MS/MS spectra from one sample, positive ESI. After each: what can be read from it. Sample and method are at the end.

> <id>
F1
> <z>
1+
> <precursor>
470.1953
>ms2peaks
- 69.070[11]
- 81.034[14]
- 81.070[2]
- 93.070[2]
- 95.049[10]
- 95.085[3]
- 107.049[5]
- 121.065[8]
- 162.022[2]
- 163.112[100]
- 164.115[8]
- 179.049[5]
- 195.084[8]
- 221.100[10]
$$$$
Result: Small ions: 163.112 C11H15O+, 121.065 C8H9O+, 107.049 C7H7O+, 95.049 C6H7O+, 81.034 C5H5O+, 69.070 C5H9+. Formula candidates: C21H32N3O7S+, score 0.45. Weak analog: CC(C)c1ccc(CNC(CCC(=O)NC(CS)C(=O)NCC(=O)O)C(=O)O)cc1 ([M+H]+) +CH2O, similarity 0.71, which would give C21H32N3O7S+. It comes off at 4.1 min.

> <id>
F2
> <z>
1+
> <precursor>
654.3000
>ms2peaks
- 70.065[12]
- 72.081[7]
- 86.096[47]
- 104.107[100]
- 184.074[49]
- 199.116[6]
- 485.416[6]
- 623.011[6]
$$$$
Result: Small ions: 104.107 C5H14NO+, 86.096 C5H12N+, 72.081 C4H10N+, 70.065 C4H8N+. It comes off at 4.0 min.

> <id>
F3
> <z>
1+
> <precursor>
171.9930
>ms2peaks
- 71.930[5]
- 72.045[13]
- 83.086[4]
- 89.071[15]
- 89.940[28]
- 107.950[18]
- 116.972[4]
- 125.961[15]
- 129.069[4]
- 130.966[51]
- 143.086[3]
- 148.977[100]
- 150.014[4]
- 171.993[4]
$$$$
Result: Reads as inorganic or metal-containing ion. (p = 0.80). It comes off at 3.9 min.

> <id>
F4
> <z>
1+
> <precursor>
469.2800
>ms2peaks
- 55.061[4]
- 63.963[4]
- 69.070[7] C5H9+
- 81.034[8] C5H5O+
- 81.070[5] C6H9+
- 95.049[8] C6H7O+
- 115.842[4]
- 153.888[5]
- 163.112[73] C11H15O+
- 184.070[4]
- 221.099[5]
- 469.279[100] precursor
$$$$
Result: Ion formula probably C25H41O8+. This ion alone may not settle the call. (p = 0.72). It comes off at 4.1 min.

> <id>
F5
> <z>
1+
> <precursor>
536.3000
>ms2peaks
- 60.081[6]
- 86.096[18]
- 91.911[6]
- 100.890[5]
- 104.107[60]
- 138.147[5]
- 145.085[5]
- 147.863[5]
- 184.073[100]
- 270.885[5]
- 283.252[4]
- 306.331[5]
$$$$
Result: Formula candidates: C32H42NO6+, score 0.66. Assuming C32H42NO6+: peaks explained: 145.085 C7H13O3+, 104.107 C5H14NO+, 86.096 C5H12N+, 60.081 C3H10N+. It comes off at 4.1 min.

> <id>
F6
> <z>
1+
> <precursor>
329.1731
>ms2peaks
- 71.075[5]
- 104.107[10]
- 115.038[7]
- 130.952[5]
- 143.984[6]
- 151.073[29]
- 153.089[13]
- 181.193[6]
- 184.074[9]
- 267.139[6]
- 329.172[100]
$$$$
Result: Small ions: 115.038 C5H7O3+, 104.107 C5H14NO+. It comes off at 4.2 min.

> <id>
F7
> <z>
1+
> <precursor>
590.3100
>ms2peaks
- 59.049[3]
- 60.081[3]
- 70.066[3]
- 86.097[29] C5H12N+
- 89.060[14] C4H9O2+
- 91.054[3]
- 93.070[4] C7H9+
- 104.107[100] C5H14NO+
- 135.081[3]
- 184.073[57] C5H15NO4P+
- 318.007[3]
- 407.244[4] C23H35O6+ (C5H14NO4P lost)
- 509.475[3]
- 531.233[13]
$$$$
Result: Ion formula probably C28H49NO10P+. A better scan would help confirm this. (p = 0.55). It comes off at 3.9 min.

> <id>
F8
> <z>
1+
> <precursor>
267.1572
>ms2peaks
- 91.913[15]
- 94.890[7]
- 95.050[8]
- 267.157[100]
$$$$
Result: Reads as inorganic or metal-containing ion. A better scan would help confirm this. (p = 0.78). It comes off at 4.0 min.

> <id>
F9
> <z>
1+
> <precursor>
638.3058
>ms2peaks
- 52.054[2]
- 70.065[6] C4H8N+
- 72.081[3]
- 86.097[32] C5H12N+
- 104.053[3]
- 104.107[100] C5H14NO+
- 104.916[3]
- 129.102[3]
- 184.073[10]
- 455.237[10] C18H41NaO9P+ (C12H9NO lost)
- 487.696[3]
- 579.232[6] C27H41NaO10P+ (C3H9N lost)
- 620.088[4]
$$$$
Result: Tentatively the lipid LPC 22:6;O3 (C30H50NO10P, [M+Na]+). This ion alone may not settle the call. (p = 0.63). It comes off at 3.8 min.

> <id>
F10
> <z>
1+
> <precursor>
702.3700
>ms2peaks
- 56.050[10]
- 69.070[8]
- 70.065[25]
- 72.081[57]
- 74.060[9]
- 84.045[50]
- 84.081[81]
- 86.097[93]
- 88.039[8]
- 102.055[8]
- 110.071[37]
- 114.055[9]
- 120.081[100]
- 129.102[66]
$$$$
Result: Small ions: 129.102 C6H13N2O+, 120.081 C8H10N+, 114.055 C5H8NO2+, 110.071 C5H8N3+, 102.055 C4H8NO2+, 88.039 C3H6NO2+, 86.097 C5H12N+, 84.081 C5H10N+, 84.045 C4H6NO+, 74.060 C3H8NO+, 72.081 C4H10N+, 70.065 C4H8N+, 69.070 C5H9+, 56.050 C3H6N+. It comes off at 4.2 min.

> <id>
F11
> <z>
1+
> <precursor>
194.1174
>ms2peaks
- 58.066[20] C3H8N+ (C8H8O2 lost)
- 71.952[2]
- 79.054[4] C6H7+ (C5H9NO2 lost)
- 81.034[5] C5H5O+ (C6H11NO lost)
- 107.049[4] C7H7O+ (C4H9NO lost)
- 112.966[3]
- 130.966[2]
- 133.101[4] C10H13+ (CH3NO2 lost)
- 134.060[4] C8H8NO+ (C3H8O lost)
- 135.044[62] C8H7O2+ (C3H9N lost)
- 148.977[5]
- 162.055[67]
- 163.058[5]
- 194.117[100] precursor
$$$$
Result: Ion C11H16NO2+, likely [M+H]+ of C11H15NO2; structure open. (p = 0.83). It comes off at 4.2 min.

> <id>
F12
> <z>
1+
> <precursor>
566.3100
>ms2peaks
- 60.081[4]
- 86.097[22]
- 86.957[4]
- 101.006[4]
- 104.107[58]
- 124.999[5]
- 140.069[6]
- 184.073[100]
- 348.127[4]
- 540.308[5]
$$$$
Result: Small ions: 104.107 C5H14NO+, 86.097 C5H12N+. Formula candidates: C28H49NNaO7S+, score 0.08. It comes off at 4.2 min.

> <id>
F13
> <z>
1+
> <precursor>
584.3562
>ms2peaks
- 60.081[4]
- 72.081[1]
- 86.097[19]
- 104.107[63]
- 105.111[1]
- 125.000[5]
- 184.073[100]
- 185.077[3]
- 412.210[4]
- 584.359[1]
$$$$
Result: Small ions: 104.107 C5H14NO+, 86.097 C5H12N+. It comes off at 4.1 min.

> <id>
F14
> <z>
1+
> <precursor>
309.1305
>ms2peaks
- 61.947[2]
- 79.055[3] C6H7+
- 91.911[2]
- 105.070[3] C8H9+
- 121.101[6] C9H13+ (C5H9NaO6 lost)
- 167.107[5] C10H15O2+ (C4H7NaO4 lost)
- 249.110[12] C12H18NaO4+ (C2H4O2 lost)
- 254.721[3]
- 304.342[2]
- 309.131[100] precursor
$$$$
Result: Ion formula probably C14H22NaO6+. (p = 0.85). It comes off at 4.1 min.

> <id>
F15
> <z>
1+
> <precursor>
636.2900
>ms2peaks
- 60.081[3]
- 70.065[6] C4H8N+
- 72.081[3]
- 74.058[3]
- 86.097[36] C5H12N+
- 89.060[3]
- 104.107[100] C5H14NO+
- 130.950[3]
- 133.086[4] C6H13O3+
- 184.074[28]
- 188.018[4]
- 255.163[4]
- 466.198[4]
- 582.995[4]
$$$$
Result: Ion formula probably C30H48NNaO10P+. Likely class: Glycerophospholipids. This ion alone may not settle the call. (p = 0.86). It comes off at 4.0 min.

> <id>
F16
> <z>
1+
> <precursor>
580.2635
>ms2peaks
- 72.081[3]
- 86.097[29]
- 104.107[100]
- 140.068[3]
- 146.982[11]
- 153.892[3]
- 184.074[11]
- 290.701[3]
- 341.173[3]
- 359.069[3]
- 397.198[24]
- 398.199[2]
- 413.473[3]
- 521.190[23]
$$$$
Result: Neutral losses: C3H9N to 521.190. Small ions: 104.107 C5H14NO+, 86.097 C5H12N+. Formula candidates: C27H44NNaO9P+, score 0.31. It comes off at 4.0 min.

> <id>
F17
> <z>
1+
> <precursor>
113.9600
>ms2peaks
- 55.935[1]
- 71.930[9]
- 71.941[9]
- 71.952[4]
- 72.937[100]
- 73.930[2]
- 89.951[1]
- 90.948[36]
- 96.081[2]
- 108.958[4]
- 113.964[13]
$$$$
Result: Reads as inorganic or metal-containing ion. (p = 0.80). It comes off at 4.1 min.

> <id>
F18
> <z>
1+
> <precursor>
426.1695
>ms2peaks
- 101.060[1]
- 250.144[5] C14H20NO3+ (C5H8N2O3S lost)
- 252.103[1]
- 280.100[100] C14H18NO3S+ (C5H10N2O3 lost)
- 281.104[8]
- 282.115[14] C14H20NO3S+ (C5H8N2O3 lost)
- 305.131[2]
- 323.143[2]
- 408.159[10] C19H26N3O5S+ (H2O lost)
- 409.144[5]
- 426.169[4] precursor
$$$$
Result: Ion formula probably C19H28N3O6S+. (p = 0.58). It comes off at 4.0 min.
Candidates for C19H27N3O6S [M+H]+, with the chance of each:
  NC(CCC(=O)NC(CSCCCc1ccccc1)C(=O)NCC(=O)O)C(=O)O: 18%
  not listed: 82%

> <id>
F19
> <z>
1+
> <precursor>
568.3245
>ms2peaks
- 60.081[2]
- 70.065[2]
- 72.081[4] C4H10N+
- 86.097[22] C5H12N+
- 104.107[76] C5H14NO+
- 124.999[7] C2H6O4P+
- 161.082[2]
- 163.077[2]
- 184.073[100] C5H15NO4P+
- 185.078[3]
- 370.013[2]
- 392.961[2]
- 547.419[2]
- 568.326[6] precursor
$$$$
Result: Tentatively the lipid PC 18:1;O2 (C26H50NO10P, [M+H]+). (p = 0.64). It comes off at 3.9 min.

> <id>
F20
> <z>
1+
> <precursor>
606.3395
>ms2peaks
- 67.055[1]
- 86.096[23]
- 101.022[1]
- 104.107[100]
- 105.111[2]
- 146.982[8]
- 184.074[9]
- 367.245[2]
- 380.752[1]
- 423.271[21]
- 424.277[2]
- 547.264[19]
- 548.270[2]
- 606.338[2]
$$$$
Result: Small ions: 104.107 C5H14NO+, 86.096 C5H12N+. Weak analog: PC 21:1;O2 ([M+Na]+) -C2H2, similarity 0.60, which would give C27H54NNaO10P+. It comes off at 4.1 min.

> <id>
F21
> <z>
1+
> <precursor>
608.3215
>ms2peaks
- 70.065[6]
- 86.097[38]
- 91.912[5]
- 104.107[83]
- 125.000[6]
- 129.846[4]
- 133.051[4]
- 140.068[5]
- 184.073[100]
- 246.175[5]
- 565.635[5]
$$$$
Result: Small ions: 104.107 C5H14NO+, 86.097 C5H12N+, 70.065 C4H8N+. It comes off at 3.9 min.

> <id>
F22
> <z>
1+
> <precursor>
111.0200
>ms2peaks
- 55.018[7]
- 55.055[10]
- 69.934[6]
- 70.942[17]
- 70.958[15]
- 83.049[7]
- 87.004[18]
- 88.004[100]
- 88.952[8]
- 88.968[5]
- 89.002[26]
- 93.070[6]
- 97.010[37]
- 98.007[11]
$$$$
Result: Small ions: 55.018 C3H3O+. It comes off at 3.9 min.

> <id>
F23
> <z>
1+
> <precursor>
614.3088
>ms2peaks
- 60.081[3]
- 86.096[29] C5H12N+
- 91.913[2]
- 104.107[87] C5H14NO+
- 125.000[5] C2H6O4P+
- 184.073[100] C5H15NO4P+
- 185.077[3]
- 256.917[2]
- 293.221[2]
- 390.961[2]
- 431.237[2]
- 518.064[2]
- 521.662[2]
- 555.234[4]
$$$$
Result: Ion formula probably C30H49NO10P+. Likely class: Glycerophospholipids. (p = 0.90). It comes off at 4.2 min.

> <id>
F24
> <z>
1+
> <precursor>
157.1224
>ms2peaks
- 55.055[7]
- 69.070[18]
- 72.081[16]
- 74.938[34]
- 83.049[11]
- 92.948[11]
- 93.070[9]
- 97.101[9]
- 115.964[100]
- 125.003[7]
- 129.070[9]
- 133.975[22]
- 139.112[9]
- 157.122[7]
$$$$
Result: The ion is C9H17O2+. A better scan would help confirm this. Much of the strong signal is not assigned to this ion. It comes off at 4.0 min.

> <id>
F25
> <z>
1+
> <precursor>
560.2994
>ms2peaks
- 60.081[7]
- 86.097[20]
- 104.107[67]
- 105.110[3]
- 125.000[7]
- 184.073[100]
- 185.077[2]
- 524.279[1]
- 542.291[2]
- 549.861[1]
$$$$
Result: Small ions: 104.107 C5H14NO+, 86.097 C5H12N+, 60.081 C3H10N+. It comes off at 4.2 min.

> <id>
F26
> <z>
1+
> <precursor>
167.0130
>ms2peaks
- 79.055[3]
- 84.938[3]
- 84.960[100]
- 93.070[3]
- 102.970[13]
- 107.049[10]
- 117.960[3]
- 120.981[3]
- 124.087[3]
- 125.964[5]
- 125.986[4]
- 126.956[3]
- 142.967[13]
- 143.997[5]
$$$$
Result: Reads as inorganic or metal-containing ion. (p = 0.80). It comes off at 4.0 min.

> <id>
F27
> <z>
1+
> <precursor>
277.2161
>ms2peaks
- 67.055[16] C5H7+
- 79.054[31] C6H7+ (C12H22O2 lost)
- 81.070[29] C6H9+ (C12H20O2 lost)
- 93.070[46] C7H9+ (C11H20O2 lost)
- 95.049[27] C6H7O+ (C12H22O lost)
- 95.085[37] C7H11+ (C11H18O2 lost)
- 105.070[12] C8H9+ (C10H20O2 lost)
- 107.086[38] C8H11+ (C10H18O2 lost)
- 121.101[14] C9H13+ (C9H16O2 lost)
- 135.117[27] C10H15+ (C8H14O2 lost)
- 149.133[13] C11H17+ (C7H12O2 lost)
- 161.133[12] C12H17+ (C6H12O2 lost)
- 250.141[75]
- 277.215[100] precursor
$$$$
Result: The ion is C18H29O2+. (p = 1.00). It comes off at 4.2 min.

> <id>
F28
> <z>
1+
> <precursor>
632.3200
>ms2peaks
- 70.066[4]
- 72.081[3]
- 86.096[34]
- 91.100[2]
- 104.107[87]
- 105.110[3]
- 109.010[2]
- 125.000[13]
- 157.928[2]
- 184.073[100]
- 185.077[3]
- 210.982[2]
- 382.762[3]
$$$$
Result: Small ions: 104.107 C5H14NO+, 86.096 C5H12N+. It comes off at 3.9 min.

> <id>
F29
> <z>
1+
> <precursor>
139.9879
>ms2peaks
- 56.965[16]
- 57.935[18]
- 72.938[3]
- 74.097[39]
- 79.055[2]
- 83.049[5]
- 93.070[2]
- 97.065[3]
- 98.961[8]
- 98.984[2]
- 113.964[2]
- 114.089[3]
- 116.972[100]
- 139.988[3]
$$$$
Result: Reads as inorganic or metal-containing ion. A better scan would help confirm this. (p = 0.78). It comes off at 4.0 min.

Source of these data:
Organism: Mus musculus
Instrument: Q Exactive
Preparation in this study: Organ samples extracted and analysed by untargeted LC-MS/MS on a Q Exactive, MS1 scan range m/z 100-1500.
Sex: female
Material: heart
Data set: ABX 3D Mouse Plates 22-28
Keywords: 3DMouse
MassIVE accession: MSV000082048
